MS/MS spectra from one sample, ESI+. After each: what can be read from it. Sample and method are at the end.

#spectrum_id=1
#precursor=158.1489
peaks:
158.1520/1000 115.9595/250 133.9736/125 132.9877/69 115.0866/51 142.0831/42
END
Likely inorganic or metal-containing ion. A better scan would help confirm this. Confidence 0.52. RT = 367 s

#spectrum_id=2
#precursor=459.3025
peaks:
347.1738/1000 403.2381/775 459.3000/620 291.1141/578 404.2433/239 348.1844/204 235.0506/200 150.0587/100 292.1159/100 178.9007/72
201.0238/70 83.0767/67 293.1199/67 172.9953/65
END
[M+H]+ of C28H43O3P; best candidate, uncertain: bis(2,4-ditert-butylphenyl) hydrogen phosphite, CC(C)(C)c1ccc(OP(O)Oc2ccc(C(C)(C)C)cc2C(C)(C)C)c(C(C)(C)C)c1. Likely class: Benzene and substituted derivatives. Confidence 0.51. RT = 359 s.
Fragment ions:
  235.0506 = C12H12O3P+
  291.1141 = C16H20O3P+
  347.1738 = C20H28O3P+
  403.2381 = C24H36O3P+ (C4H8 lost)
  459.3000 = precursor
Structure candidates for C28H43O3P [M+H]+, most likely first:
  bis(2,4-ditert-butylphenyl) hydrogen phosphite, CC(C)(C)c1ccc(OP(O)Oc2ccc(C(C)(C)C)cc2C(C)(C)C)c(C(C)(C)C)c1 (51%)
  bis(2,6-ditert-butylphenyl) hydrogen phosphite, CC(C)(C)c1cccc(C(C)(C)C)c1OP(O)Oc1c(C(C)(C)C)cccc1C(C)(C)C (3%)
  something else (46%)

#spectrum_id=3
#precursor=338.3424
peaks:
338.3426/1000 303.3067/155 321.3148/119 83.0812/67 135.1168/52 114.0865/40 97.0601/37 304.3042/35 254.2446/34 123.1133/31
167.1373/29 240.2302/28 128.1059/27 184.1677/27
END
Composition C22H44NO+; not identified further. RT = 355 s

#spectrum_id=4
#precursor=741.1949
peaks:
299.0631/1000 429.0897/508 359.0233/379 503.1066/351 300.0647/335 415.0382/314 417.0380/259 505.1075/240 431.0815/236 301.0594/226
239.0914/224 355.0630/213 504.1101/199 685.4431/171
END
Likely siloxane background ion. Confidence 0.95. RT = 385 s

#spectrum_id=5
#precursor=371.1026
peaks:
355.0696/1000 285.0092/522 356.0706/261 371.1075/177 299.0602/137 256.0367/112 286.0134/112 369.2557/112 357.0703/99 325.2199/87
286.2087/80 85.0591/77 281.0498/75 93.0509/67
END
Ion formula probably C27H15O2+. May be an in-source fragment. Some main peaks are unassigned, so the spectrum may be mixed. RT = 345 s

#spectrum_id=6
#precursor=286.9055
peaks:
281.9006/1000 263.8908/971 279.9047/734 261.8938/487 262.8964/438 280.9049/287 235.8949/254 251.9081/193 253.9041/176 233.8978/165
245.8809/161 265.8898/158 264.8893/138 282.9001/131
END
Likely inorganic or metal-containing ion. Confidence 0.80. RT = 406 s

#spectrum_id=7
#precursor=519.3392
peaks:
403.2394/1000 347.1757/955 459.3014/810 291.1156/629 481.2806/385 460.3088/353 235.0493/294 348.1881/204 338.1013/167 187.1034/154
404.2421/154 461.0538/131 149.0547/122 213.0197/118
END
Ion formula probably C30H49NO4P+. What was isolated is the M+1 isotope of that ion. Confidence 0.68. RT = 359 s

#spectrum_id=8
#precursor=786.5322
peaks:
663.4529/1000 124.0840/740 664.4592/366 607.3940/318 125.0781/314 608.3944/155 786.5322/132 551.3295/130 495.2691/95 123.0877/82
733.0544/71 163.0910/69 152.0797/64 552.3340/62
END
Ion formula probably C42H77NO10P+. Likely class: Glycerophospholipids. A better scan would help confirm this. Confidence 0.75. RT = 382 s.
Fragment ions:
  495.2691 = C23H44O9P+
  551.3295 = C27H52O9P+
  607.3940 = C31H60O9P+
  663.4529 = C35H68O9P+
  786.5322 = precursor

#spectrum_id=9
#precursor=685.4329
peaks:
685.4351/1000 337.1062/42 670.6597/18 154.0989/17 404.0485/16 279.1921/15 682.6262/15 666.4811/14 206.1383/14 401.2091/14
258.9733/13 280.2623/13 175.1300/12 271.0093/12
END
Composition C42H63NaO4P+; not identified further. Another ion of the same compound would help confirm this. RT = 379 s

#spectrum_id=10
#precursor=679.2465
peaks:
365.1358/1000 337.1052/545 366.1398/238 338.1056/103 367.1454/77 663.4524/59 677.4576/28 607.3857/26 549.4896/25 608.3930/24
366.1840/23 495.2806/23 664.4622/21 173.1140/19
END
Candidate ion formulas, none certain: C29H43O18+ (score 0.21, explains 69%). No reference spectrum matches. RT = 389 s

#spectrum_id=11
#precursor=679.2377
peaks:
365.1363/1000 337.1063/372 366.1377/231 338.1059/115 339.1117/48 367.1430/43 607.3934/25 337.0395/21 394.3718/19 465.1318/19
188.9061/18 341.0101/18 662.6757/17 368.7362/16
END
Candidate ion formulas, none certain: C36H39O13+ (score 0.26, explains 80%). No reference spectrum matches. RT = 371 s

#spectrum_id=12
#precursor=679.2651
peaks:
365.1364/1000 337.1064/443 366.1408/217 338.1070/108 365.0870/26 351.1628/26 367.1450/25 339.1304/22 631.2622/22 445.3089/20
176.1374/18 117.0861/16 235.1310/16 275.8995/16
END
Candidate ion formulas, none certain: C33H43O15+ (score 0.10, explains 84%). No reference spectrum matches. RT = 349 s

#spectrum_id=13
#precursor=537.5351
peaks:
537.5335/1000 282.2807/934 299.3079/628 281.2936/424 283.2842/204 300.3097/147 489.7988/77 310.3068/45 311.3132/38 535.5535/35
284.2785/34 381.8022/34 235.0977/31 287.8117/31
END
[M+H]+ of C34H68N2O2; a weak lead is N-[2-(hexadecanoylamino)ethyl]hexadecanamide, CCCCCCCCCCCCCCCC(=O)NCCNC(=O)CCCCCCCCCCCCCCC or something close to it. Likely class: Fatty Acyls. Confidence 0.65. RT = 356 s.
Fragment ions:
  281.2936 = C18H37N2+
  282.2807 = C18H36NO+
  310.3068 = C20H40NO+
  537.5335 = precursor
Structure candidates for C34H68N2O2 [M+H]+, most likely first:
  N-[2-(hexadecanoylamino)ethyl]hexadecanamide, CCCCCCCCCCCCCCCC(=O)NCCNC(=O)CCCCCCCCCCCCCCC (65%)
  something else (35%)

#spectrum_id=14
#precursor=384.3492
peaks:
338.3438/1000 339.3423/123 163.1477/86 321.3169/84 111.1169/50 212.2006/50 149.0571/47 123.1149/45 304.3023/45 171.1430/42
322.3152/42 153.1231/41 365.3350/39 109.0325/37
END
Ion formula probably C23H46NO3+. Confidence 0.55. RT = 330 s.
Fragment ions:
  111.1169 = C8H15+
  123.1149 = C9H15+
  163.1477 = C12H19+
  212.2006 = C13H26NO+
  321.3169 = C22H41O+ (CH5NO2 lost)
  338.3438 = C22H44NO+ (CH2O2 lost)
Structure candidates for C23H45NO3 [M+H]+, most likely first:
  5-(octadecylamino)-5-oxopentanoic acid, CCCCCCCCCCCCCCCCCCNC(=O)CCCC(=O)O (14%)
  something else (86%)

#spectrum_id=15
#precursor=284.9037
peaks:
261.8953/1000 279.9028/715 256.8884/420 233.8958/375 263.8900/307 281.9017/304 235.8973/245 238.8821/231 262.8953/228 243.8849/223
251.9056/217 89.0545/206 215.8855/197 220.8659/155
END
Likely inorganic or metal-containing ion. Confidence 0.80. RT = 401 s

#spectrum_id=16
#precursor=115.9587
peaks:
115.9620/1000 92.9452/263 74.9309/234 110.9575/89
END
Likely inorganic or metal-containing ion. Confidence 0.80. RT = 347 s

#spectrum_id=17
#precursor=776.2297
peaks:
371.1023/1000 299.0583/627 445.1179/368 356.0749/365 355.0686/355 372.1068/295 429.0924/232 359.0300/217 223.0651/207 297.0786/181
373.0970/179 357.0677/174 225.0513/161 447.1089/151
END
Likely siloxane background ion. A better scan would help confirm this. Confidence 0.93. RT = 387 s

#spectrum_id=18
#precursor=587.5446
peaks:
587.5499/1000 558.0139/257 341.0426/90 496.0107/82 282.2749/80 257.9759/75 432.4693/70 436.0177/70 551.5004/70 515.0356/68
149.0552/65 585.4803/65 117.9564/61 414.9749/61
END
Composition C36H72N2NaO2+; not identified further. Another ion of the same compound would help confirm this. RT = 407 s

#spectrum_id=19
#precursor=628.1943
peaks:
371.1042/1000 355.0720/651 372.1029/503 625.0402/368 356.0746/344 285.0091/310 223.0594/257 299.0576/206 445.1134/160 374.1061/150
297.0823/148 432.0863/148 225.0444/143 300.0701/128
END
Likely siloxane background ion. A better scan would help confirm this. Confidence 0.93. RT = 345 s

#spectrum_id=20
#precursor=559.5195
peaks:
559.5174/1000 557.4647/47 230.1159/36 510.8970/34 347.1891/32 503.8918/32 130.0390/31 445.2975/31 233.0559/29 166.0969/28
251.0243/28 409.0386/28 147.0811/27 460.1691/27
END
Ion formula probably C34H68N2NaO2+. Another ion of the same compound would help confirm this. RT = 360 s

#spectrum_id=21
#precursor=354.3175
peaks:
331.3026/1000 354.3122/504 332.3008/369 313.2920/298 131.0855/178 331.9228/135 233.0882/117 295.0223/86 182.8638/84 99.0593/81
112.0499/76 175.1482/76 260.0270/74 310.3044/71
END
By mass alone: 131.0855 C10H11+. No confident formula. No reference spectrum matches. RT = 336 s

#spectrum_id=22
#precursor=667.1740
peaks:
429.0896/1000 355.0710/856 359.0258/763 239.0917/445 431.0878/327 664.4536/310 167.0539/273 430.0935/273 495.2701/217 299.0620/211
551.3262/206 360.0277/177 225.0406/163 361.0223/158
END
Likely siloxane background ion. A better scan would help confirm this. Confidence 0.93. RT = 364 s

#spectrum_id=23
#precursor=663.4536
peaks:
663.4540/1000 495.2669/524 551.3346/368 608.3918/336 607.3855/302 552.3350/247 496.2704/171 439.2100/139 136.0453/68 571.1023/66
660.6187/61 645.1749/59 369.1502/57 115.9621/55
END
[M+H]+ of C42H63O4P; best candidate, uncertain: Tris(2,4-di-tert-butylphenyl)phosphate, CC(C)(C)c1ccc(OP(=O)(Oc2ccc(C(C)(C)C)cc2C(C)(C)C)Oc2ccc(C(C)(C)C)cc2C(C)(C)C)c(C(C)(C)C)c1. Likely class: Organic phosphoric acids and derivatives. Confidence 0.63. RT = 376 s.
Fragment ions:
  495.2669 = C30H40O4P+
  607.3855 = C38H56O4P+ (C4H8 lost)
  663.4540 = precursor
Structure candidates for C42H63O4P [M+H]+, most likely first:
  Tris(2,4-di-tert-butylphenyl)phosphate, CC(C)(C)c1ccc(OP(=O)(Oc2ccc(C(C)(C)C)cc2C(C)(C)C)Oc2ccc(C(C)(C)C)cc2C(C)(C)C)c(C(C)(C)C)c1 (63%)
  tris(2,6-ditert-butylphenyl) phosphate, CC(C)(C)c1cccc(C(C)(C)C)c1OP(=O)(Oc1c(C(C)(C)C)cccc1C(C)(C)C)Oc1c(C(C)(C)C)cccc1C(C)(C)C (7%)
  tris(2,5-ditert-butylphenyl) phosphate, CC(C)(C)c1ccc(C(C)(C)C)c(OP(=O)(Oc2cc(C(C)(C)C)ccc2C(C)(C)C)Oc2cc(C(C)(C)C)ccc2C(C)(C)C)c1 (3%)
  something else (27%)

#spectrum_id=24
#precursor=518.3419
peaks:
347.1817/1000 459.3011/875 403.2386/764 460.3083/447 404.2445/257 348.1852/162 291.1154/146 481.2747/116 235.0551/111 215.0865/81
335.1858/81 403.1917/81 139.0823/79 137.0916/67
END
C30H49NO4P+; most likely C30H45O4P as [M+NH4]+. No structure assigned. Confidence 0.71. RT = 358 s.
Fragment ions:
  215.0865 = C17H11+
  291.1154 = C16H20O3P+
  403.2386 = C24H36O3P+
  459.3011 = C28H44O3P+ (C2H5NO lost)
Structure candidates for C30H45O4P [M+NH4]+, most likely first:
  CC(=O)OP(Oc1ccc(C(C)(C)C)cc1C(C)(C)C)Oc1ccc(C(C)(C)C)cc1C(C)(C)C (in silico) (19%)
  something else (81%)

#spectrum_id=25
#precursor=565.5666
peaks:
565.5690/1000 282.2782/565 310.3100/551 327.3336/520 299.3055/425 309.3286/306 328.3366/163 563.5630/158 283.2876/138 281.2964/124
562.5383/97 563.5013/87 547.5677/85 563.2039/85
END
Ion formula probably C36H73N2O2+. Confidence 0.56. RT = 402 s.
Fragment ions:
  281.2964 = C18H37N2+
  282.2782 = C18H36NO+
  299.3055 = C18H39N2O+
  310.3100 = C20H40NO+
  327.3336 = C20H43N2O+
  565.5690 = precursor
Structure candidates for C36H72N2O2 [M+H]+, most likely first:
  N-[2-(hexadecanoylamino)ethyl]octadecanamide, CCCCCCCCCCCCCCCCCC(=O)NCCNC(=O)CCCCCCCCCCCCCCC (39%)
  N-[4-(hexadecanoylamino)butyl]hexadecanamide, CCCCCCCCCCCCCCCC(=O)NCCCCNC(=O)CCCCCCCCCCCCCCC (6%)
  something else (55%)

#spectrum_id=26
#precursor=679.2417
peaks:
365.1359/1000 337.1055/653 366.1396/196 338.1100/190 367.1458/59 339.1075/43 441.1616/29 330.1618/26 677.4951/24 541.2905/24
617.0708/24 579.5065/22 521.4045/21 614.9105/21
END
Candidate ion formulas, none certain: C29H43O18+ (score 0.34, explains 69%); C36H39O13+ (score 0.12, explains 69%). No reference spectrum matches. RT = 340 s

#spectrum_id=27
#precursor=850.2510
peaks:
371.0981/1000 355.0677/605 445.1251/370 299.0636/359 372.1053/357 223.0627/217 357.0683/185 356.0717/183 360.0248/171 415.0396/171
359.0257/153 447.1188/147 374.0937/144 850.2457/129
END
Likely siloxane background ion. A better scan would help confirm this. Confidence 0.93. RT = 410 s

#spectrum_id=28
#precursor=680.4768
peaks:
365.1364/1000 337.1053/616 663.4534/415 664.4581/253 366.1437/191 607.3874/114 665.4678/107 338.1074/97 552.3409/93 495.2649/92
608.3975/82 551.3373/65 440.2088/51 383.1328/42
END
Ion formula probably C42H67NO4P+. A better scan would help confirm this. RT = 381 s

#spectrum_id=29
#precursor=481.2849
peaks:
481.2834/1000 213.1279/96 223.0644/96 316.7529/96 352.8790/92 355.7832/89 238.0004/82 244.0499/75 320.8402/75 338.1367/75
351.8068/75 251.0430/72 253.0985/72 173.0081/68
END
Ion formula probably C30H38N2NaO2+. Another ion of the same compound would help confirm this. RT = 359 s

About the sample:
Sample origin: Homo sapiens
MS platform: maXis
Sample metadata: run type: standard
Title: DrugMetabolism
